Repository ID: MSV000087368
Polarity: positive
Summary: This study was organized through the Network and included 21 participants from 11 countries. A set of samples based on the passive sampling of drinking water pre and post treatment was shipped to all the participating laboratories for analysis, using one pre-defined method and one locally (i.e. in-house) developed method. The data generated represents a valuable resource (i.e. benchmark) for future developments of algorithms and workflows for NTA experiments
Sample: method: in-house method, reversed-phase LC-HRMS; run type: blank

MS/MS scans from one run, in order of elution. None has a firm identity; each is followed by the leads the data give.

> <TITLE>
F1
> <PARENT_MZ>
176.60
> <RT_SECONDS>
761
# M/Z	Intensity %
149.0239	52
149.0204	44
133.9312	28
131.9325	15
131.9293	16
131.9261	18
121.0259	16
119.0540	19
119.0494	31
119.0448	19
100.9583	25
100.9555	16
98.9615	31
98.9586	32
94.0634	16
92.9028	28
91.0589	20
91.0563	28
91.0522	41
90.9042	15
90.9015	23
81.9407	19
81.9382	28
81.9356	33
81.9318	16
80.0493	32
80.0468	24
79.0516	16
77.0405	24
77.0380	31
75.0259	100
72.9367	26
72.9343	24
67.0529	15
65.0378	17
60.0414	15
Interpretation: Reads as inorganic or metal-containing ion. This scan alone may not settle the call.

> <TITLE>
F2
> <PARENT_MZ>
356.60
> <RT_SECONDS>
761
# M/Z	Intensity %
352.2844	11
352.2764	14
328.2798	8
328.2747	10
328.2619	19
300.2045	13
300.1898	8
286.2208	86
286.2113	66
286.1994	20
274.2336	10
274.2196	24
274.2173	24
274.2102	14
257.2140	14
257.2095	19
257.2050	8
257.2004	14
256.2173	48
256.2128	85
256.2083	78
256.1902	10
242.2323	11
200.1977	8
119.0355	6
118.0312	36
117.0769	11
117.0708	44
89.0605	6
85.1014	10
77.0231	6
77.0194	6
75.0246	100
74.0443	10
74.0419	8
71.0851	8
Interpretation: By mass alone: 85.1014 C6H13+, 77.0231 C2H5O3+. No confident formula. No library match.

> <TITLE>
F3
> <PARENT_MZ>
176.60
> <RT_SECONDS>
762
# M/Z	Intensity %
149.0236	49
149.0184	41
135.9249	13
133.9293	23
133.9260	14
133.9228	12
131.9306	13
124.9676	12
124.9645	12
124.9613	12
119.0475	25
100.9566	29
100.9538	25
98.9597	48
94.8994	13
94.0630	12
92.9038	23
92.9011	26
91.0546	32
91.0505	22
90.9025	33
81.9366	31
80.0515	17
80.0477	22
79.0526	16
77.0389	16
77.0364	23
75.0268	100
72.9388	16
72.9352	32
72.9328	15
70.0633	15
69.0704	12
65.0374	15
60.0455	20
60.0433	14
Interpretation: Reads as inorganic or metal-containing ion. This scan alone may not settle the call.
